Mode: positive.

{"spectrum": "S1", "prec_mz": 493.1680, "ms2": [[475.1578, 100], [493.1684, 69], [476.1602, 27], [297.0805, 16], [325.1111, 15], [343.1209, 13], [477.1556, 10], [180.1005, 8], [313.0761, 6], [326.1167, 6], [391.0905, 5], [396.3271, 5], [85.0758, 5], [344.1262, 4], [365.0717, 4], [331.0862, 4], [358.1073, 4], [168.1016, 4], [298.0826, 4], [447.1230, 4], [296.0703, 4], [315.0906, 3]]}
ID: Formula candidates: C23H26N4NaO7+ (score 0.21, explains 76%). Precursor loses H2O to 475.1578. Retention 4.2 min.

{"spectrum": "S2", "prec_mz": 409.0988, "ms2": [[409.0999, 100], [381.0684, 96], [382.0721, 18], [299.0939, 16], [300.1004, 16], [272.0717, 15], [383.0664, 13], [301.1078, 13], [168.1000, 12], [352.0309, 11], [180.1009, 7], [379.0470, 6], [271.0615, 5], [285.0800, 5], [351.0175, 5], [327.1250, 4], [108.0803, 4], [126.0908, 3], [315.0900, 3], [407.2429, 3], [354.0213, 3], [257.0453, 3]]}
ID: [M+H]+ of C17H20N4O4S2, probably CCCc1nn(C)c2c(=S)nc(-c3cc(S(=O)(=O)O)ccc3OCC)[nH]c12. Retention 4.6 min.
Annotated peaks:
168.1000: C7H12N4O+•
180.1009: C10H14NO2+
285.0800: C14H13N4OS+
299.0939: C15H15N4OS+
300.1004: C12H18N3O4S+
327.1250: C17H19N4OS+ (piece *c1ccc(OCC)c(-c2nc(=S)c3c([nH]2)c(CCC)nn3C)c1)
381.0684: C15H17N4O4S2+ (C2H4 lost)
409.0999: C17H21N4O4S2+ (precursor)
Structure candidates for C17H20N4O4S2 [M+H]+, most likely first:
0.70 CCCc1nn(C)c2c(=S)nc(-c3cc(S(=O)(=O)O)ccc3OCC)[nH]c12
0.30 not listed

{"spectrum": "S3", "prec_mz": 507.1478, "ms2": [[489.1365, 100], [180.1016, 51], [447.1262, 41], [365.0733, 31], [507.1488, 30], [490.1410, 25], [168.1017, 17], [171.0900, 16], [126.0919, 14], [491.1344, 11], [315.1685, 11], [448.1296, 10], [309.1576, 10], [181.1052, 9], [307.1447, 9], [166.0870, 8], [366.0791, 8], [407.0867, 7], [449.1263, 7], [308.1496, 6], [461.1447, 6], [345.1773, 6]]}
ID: Precursor loses H2O to 489.1365, C2H4O2 to 447.1262. By mass alone: 168.1017 C9H14NO2+. Retention 4.2 min.

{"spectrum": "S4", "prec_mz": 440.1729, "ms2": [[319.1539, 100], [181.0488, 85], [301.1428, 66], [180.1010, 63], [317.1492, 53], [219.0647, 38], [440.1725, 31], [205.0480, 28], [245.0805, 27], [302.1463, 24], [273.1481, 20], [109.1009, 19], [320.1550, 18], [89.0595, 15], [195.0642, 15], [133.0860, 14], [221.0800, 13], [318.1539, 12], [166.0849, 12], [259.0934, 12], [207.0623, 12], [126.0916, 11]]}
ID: Tentative composition C21H30NO7S+. Retention 3.8 min.
Annotated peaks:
89.0595: C4H9O2+
109.1009: C8H13+
126.0916: C7H12NO+
133.0860: C6H13O3+
166.0849: C9H12NO2+
180.1010: C10H14NO2+
181.0488: C9H9O4+
195.0642: C10H11O4+
205.0480: C11H9O4+
219.0647: C12H11O4+
221.0800: C12H13O4+
245.0805: C14H13O4+
273.1481: C17H21O3+
301.1428: C18H21O4+
319.1539: C18H23O5+
440.1725: C21H30NO7S+ (precursor)

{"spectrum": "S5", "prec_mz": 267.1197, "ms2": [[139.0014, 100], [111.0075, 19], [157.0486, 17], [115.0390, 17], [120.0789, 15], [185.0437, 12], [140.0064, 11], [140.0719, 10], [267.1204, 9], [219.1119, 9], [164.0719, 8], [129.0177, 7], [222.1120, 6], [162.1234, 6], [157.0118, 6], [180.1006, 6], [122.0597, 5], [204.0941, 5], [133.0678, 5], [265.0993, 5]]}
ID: By mass alone: 122.0597 C7H8NO+, 115.0390 C5H7O3+. Retention 2.9 min.

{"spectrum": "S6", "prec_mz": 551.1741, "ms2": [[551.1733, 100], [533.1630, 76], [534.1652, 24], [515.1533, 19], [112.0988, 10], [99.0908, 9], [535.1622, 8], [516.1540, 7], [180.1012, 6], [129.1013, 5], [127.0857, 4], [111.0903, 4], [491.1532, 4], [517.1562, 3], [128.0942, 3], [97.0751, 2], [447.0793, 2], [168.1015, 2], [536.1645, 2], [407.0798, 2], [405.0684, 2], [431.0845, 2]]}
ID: Precursor loses H2O to 533.1630, 2 H2O to 515.1533. By mass alone: 99.0908 C5H11N2+. Retention 4.2 min.

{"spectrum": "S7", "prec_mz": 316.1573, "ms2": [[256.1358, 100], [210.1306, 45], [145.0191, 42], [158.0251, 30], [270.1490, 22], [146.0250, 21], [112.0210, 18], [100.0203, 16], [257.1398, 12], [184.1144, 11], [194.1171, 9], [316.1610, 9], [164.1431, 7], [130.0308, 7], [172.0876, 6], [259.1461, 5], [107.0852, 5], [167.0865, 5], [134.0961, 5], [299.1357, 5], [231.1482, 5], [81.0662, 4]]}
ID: Formula candidates: C15H26NO4S+ (score 0.60, explains 65%). The first would be C15H25NO4S as [M+H]+. If C15H26NO4S+: assigned ions: 256.1358 C13H22NO2S+, 210.1306 C12H20NS+, 194.1171 C11H16NO2+, 184.1144 C10H18NS+, 164.1431 C11H18N+, 134.0961 C9H12N+, 130.0308 C5H8NOS+, 112.0210 C5H6NS+, 107.0852 C8H11+, 100.0203 C4H6NS+. Precursor loses C2H4O2 to 256.1358, C5H8O4 to 184.1144. Retention 4.4 min.

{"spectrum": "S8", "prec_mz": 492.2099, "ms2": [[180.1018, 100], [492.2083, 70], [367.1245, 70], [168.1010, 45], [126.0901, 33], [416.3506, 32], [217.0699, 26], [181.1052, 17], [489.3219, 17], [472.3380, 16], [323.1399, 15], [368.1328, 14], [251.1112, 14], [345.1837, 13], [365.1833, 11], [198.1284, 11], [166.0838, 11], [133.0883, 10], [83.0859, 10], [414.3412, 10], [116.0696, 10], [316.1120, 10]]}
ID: By mass alone: 116.0696 C5H10NO2+, 83.0859 C6H11+. Retention 4.3 min.

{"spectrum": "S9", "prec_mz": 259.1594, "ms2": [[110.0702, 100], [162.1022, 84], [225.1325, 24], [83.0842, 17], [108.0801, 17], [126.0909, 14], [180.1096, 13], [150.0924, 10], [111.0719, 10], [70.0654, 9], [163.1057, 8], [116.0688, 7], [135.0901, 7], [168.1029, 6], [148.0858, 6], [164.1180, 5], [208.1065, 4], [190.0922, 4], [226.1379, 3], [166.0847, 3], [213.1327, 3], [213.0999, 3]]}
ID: By mass alone: 126.0909 C7H12NO+, 110.0702 C5H8N3+, 108.0801 C7H10N+, 70.0654 C4H8N+. Often a marker: 110.0702 (histidine immonium); isomers are possible. Retention 3.6 min.

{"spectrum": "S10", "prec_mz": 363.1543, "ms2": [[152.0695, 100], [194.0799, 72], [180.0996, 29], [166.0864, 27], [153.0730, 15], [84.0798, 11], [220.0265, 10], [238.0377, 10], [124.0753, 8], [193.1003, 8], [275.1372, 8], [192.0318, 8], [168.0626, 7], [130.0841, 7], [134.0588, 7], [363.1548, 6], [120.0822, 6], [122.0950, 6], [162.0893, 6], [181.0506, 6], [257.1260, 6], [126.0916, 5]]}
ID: C18H23N2O6+; most likely C18H22N2O6 as [M+H]+. No structure assigned. Retention 3.2 min.
Annotated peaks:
84.0798: C5H10N+
122.0950: C8H12N+
124.0753: C7H10NO+
126.0916: C7H12NO+
134.0588: C8H8NO+
152.0695: C8H10NO2+
166.0864: C9H12NO2+
193.1003: C15H13+
194.0799: C10H12NO3+
257.1260: C15H17N2O2+
275.1372: C15H19N2O3+ (C3H4O3 lost)
363.1548: C18H23N2O6+ (precursor)

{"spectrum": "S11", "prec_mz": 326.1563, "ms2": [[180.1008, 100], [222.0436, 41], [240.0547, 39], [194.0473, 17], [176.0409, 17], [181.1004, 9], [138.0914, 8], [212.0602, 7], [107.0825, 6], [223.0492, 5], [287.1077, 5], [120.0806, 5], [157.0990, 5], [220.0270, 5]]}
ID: By mass alone: 138.0914 C8H12NO+, 120.0806 C8H10N+. Retention 4.7 min.

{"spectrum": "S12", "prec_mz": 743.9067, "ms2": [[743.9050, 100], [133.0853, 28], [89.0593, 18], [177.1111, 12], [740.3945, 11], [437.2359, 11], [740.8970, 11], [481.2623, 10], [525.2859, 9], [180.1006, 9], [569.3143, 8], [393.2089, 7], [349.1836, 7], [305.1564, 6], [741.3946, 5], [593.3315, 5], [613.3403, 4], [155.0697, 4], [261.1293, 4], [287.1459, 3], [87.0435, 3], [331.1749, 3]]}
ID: By mass alone: 155.0697 C8H11O3+, 133.0853 C6H13O3+, 89.0593 C4H9O2+, 87.0435 C4H7O2+. Often a marker: 133.0853 (polyethylene glycol unit), 89.0593 (polyethylene glycol unit); isomers are possible. Retention 4.0 min.

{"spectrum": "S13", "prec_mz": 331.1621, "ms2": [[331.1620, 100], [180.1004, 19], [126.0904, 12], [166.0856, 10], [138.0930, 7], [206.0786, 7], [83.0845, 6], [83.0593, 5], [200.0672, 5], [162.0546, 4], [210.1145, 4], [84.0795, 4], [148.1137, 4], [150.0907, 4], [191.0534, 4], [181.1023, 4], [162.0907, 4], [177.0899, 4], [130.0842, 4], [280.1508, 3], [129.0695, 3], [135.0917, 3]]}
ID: Tentative composition C16H24N2NaO4+. Retention 3.5 min.
Annotated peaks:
83.0593: C4H7N2+
83.0845: C6H11+
84.0795: C5H10N+
126.0904: C7H12NO+
129.0695: C10H9+
135.0917: C8H11N2+
150.0907: C9H12NO+
162.0546: C9H8NO2+
162.0907: C10H12NO+
166.0856: C9H12NO2+
177.0899: C11H13O2+
180.1004: C10H14NO2+
200.0672: C10H11NNaO2+
206.0786: C9H13NNaO3+
210.1145: C14H14N2+•
331.1620: C16H24N2NaO4+ (precursor)

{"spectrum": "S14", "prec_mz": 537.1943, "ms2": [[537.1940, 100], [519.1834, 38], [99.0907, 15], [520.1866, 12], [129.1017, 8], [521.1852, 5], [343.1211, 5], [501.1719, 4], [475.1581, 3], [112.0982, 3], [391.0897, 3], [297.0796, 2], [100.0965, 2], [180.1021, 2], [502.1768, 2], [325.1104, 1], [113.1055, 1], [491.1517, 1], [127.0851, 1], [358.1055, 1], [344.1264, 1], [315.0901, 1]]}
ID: C23H33N6O5S2+; most likely C23H32N6O5S2 as [M+H]+. No structure assigned. Retention 4.1 min.
Annotated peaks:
99.0907: C5H11N2+
129.1017: C6H13N2O+
180.1021: C10H14NO2+
501.1719: C23H29N6O3S2+ (2 H2O lost)
519.1834: C23H31N6O4S2+ (H2O lost)
537.1940: C23H33N6O5S2+ (precursor)
Structure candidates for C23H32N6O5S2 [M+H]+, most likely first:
0.06 CCCc1nc(CO)c2c(=S)nc(-c3cc(S(=O)(=O)N4CCN(CCO)CC4)ccc3OCC)[nH]n12 (in silico)
0.05 CCOc1ccc(S(=O)(=O)N2CCN(CCO)CC2)cc1-c1nc(=S)c2c(C)nc(C(O)CC)n2[nH]1 (in silico)
0.89 not listed

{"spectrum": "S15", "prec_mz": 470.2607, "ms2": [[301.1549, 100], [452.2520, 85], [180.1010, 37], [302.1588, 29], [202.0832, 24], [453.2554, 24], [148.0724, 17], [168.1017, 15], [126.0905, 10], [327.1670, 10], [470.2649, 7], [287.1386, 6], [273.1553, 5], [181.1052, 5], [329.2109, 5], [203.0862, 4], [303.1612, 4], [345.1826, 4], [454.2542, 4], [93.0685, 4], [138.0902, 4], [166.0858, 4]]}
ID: Tentative composition C24H37N3NaO5+. Another ion of the same compound would help confirm this. Retention 4.5 min.
Annotated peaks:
126.0905: C7H12NO+
148.0724: C7H11NNaO+
168.1017: C9H14NO2+
180.1010: C10H14NO2+
202.0832: C10H13NNaO2+
273.1553: C14H22N2NaO2+
287.1386: C16H19N2O3+
301.1549: C17H21N2O3+
327.1670: C17H24N2NaO3+
329.2109: C21H29O3+
452.2520: C24H35N3NaO4+ (H2O lost)
470.2649: C24H37N3NaO5+ (precursor)

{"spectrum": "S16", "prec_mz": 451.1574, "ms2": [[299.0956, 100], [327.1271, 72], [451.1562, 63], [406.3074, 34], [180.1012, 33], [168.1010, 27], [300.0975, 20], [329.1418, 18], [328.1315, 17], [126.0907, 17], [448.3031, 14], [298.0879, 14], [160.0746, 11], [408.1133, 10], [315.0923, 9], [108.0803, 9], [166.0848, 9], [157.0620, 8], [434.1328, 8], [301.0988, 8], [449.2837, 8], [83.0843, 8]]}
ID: Tentative composition C27H23N4OS+. Retention 4.7 min.

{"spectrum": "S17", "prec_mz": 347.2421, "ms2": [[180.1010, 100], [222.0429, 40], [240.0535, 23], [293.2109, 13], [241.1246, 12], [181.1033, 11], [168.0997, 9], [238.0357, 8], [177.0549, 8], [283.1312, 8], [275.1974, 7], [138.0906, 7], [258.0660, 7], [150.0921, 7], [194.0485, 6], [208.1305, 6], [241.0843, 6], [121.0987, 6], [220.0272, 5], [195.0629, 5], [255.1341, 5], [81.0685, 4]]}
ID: Composition C18H35O6+; not identified further. This scan alone may not settle the call. Retention 4.5 min.

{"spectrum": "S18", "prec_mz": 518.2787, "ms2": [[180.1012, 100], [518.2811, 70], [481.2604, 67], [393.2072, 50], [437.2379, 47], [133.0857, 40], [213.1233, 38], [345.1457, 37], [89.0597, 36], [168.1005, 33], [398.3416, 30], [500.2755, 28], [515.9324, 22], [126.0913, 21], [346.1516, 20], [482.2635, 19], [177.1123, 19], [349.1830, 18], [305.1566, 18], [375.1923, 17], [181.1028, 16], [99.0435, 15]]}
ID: By mass alone: 133.0857 C6H13O3+, 126.0913 C7H12NO+, 99.0435 C5H7O2+, 89.0597 C4H9O2+. Often a marker: 133.0857 (polyethylene glycol unit), 89.0597 (polyethylene glycol unit); isomers are possible. Retention 4.1 min.

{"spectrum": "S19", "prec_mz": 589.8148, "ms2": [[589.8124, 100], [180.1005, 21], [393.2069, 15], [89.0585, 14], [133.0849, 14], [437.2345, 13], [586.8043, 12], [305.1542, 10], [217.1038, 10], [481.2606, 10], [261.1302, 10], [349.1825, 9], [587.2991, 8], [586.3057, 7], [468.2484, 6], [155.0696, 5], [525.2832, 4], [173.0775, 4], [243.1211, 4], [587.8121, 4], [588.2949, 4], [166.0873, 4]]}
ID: By mass alone: 155.0696 C8H11O3+, 89.0585 C4H9O2+. Often a marker: 89.0585 (polyethylene glycol unit); isomers are possible. Retention 3.8 min.

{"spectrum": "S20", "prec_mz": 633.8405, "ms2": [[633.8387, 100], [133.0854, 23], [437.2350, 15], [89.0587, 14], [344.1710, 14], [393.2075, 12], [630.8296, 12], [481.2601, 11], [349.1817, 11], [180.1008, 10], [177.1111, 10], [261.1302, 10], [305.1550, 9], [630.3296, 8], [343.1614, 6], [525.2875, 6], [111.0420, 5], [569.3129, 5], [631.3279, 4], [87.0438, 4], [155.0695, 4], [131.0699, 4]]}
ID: By mass alone: 155.0695 C8H11O3+, 133.0854 C6H13O3+, 131.0699 C6H11O3+, 89.0587 C4H9O2+, 87.0438 C4H7O2+. Often a marker: 133.0854 (polyethylene glycol unit), 89.0587 (polyethylene glycol unit); isomers are possible. Retention 3.9 min.

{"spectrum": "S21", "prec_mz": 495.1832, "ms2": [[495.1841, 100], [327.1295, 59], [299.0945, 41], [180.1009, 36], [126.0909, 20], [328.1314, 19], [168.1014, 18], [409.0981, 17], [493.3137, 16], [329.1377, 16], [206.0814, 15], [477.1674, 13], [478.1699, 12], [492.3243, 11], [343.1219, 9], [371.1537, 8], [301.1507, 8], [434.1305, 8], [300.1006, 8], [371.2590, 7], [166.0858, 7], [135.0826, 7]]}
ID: C21H31N6O4S2+; most likely C21H30N6O4S2 as [M+H]+. No structure assigned. Retention 4.7 min.
Annotated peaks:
126.0909: C7H12NO+
135.0826: C6H15OS+
166.0858: C9H12NO2+
168.1014: C9H14NO2+
180.1009: C10H14NO2+
301.1507: C13H25N4S2+
327.1295: C14H23N4OS2+
409.0981: C17H21N4O4S2+ (C4H10N2 lost)
434.1305: C19H24N5O3S2+ (C2H7NO lost)
495.1841: C21H31N6O4S2+ (precursor)
Structure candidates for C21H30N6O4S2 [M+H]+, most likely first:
0.20 CCCc1nn(C)c2c(=S)nc(-c3cc(S(=O)(=O)NCC[N+](C)(C)[O-])ccc3OCC)[nH]c12 (in silico)
0.80 not listed

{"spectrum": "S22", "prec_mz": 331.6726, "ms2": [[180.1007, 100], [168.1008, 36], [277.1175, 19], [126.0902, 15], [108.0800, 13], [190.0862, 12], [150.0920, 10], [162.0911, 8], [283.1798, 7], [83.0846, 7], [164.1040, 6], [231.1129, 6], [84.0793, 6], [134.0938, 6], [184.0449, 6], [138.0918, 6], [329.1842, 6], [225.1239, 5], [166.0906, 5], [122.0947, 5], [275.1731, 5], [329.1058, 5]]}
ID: By mass alone: 108.0800 C7H10N+, 83.0846 C6H11+. Retention 3.3 min.

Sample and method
Source: Homo sapiens
MS platform: maXis
Preparation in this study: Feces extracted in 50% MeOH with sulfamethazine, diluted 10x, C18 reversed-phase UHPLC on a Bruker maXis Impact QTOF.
Material: feces
Treatment: no buffer
Method: C18 RP-UHPLC, Bruker maXis Impact
Extract: 50% methanol
Clinical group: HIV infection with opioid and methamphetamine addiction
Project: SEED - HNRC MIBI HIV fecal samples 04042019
